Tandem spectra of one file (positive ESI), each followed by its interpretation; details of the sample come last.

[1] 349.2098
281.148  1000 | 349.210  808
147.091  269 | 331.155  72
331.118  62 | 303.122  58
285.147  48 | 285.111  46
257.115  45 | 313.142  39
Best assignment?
Tentative composition C19H29N2O4+. (p = 0.58). Retention time: 4.4 min.
Peak assignments: m/z 349.210 precursor; m/z 285.147 C18H21O3+ (CH8N2O lost); m/z 281.148 C14H21N2O4+ (C5H8 lost); m/z 257.115 C16H17O3+ (C3H12N2O lost); m/z 147.091 C9H11N2+

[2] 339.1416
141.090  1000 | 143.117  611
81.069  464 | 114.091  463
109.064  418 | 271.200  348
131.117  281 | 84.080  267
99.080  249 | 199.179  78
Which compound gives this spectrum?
Low-mass fragments fit 143.117 C7H15N2O+, 141.090 C8H13O2+, 131.117 C6H15N2O+, 114.091 C6H12NO+, 109.064 C7H9O+, 99.080 C6H11O+, 84.080 C5H10N+, 81.069 C6H9+. Possible markers: 84.080 (lysine or pipecolate immonium). No formula scored well. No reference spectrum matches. Retention time: 4.2 min.

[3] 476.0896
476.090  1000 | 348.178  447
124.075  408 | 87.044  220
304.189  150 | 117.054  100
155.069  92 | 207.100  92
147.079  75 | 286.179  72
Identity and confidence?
Low-mass fragments fit 155.069 C8H11O3+, 124.075 C7H10NO+, 117.054 C5H9O3+, 87.044 C4H7O2+. No formula scored well. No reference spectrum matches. Retention time: 4.5 min.

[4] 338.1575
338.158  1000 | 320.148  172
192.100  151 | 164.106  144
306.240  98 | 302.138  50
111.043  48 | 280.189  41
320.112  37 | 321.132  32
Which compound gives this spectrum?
Ion C17H24NO6+, likely [M+H]+ of C17H23NO6; structure open. (p = 0.71). Retention time: 4.7 min.
Peak assignments: m/z 338.158 precursor; m/z 321.132 C17H21O6+ (NH3 lost); m/z 320.148 C17H22NO5+ (H2O lost); m/z 192.100 C11H14NO2+; m/z 164.106 C10H14NO+; m/z 111.043 C6H7O2+

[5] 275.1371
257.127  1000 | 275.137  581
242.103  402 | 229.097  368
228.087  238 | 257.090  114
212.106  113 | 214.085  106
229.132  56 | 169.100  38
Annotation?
Ion C15H19N2O3+, likely [M+H]+ of C15H18N2O3; structure open. (p = 0.73). Retention time: 4.6 min.
Peak assignments: m/z 275.137 precursor; m/z 257.127 C15H17N2O2+ (H2O lost); m/z 242.103 C14H14N2O2+•; m/z 229.132 C14H17N2O+ (CH2O2 lost); m/z 228.087 C13H12N2O2+•; m/z 214.085 C13H12NO2+ (C2H7NO lost); m/z 212.106 C14H14NO+ (CH5NO2 lost)

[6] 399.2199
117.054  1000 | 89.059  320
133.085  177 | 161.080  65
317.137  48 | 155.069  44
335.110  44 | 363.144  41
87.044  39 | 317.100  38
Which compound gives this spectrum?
[M+H]+ of C17H34O10; a weak lead is COC(=O)COCCOCCOCCOCCOCCOCCOCCO or something close to it. (p = 0.51). Retention time: 4.1 min.
Candidates for C17H34O10 [M+H]+, with the chance of each: COC(=O)COCCOCCOCCOCCOCCOCCOCCO: 35%; O=C(O)CCOCCOCCOCCOCCOCCOCCOCCO: 5%; other: 60%
Peak assignments: m/z 161.080 C7H13O4+; m/z 155.069 C8H11O3+; m/z 133.085 C6H13O3+; m/z 117.054 C5H9O3+; m/z 89.059 C4H9O2+

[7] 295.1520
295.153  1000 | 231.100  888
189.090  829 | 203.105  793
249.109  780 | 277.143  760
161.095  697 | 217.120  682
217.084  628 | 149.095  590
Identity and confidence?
Ion C16H23O5+, likely [M+H]+ of C16H22O5; structure open. (p = 0.89). Retention time: 4.8 min.
Candidates for C16H22O5 [M+H]+, with the chance of each: CC=C1C(=O)OC2OC3(C)CCC4C(C)CCC1C24OO3: 4%; COC1OC2C=C(C)CCC3OC3(C)CC3OC(=O)C1C23: 3%; CC1CCC23C(C)C(=O)OC4OC5(C)CCC1(C2OO5)C43: 3%; other: 90%
Peak assignments: m/z 295.153 precursor; m/z 231.100 C14H15O3+ (C2H8O2 lost); m/z 217.120 C14H17O2+ (C2H6O3 lost); m/z 217.084 C13H13O3+ (C3H10O2 lost); m/z 203.105 C13H15O2+ (C3H8O3 lost); m/z 189.090 C12H13O2+; m/z 161.095 C11H13O+; m/z 149.095 C10H13O+

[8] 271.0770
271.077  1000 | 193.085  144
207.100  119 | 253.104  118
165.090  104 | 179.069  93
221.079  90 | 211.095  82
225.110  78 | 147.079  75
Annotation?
Ion formula C10H16NaO7+; adduct and structure open. Another ion of the same compound would help confirm this. Retention time: 4.3 min.

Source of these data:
Source given for the study: environmental samples
Acquired on: Q Exactive
Study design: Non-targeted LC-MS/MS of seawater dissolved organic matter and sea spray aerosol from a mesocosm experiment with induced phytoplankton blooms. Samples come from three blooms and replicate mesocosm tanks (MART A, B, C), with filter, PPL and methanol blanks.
This injection: material: seawater dissolved organic matter; bloom: 3; setting: BEAST 2018 mesocosm experiment; extract: PPL solid-phase extraction
Title: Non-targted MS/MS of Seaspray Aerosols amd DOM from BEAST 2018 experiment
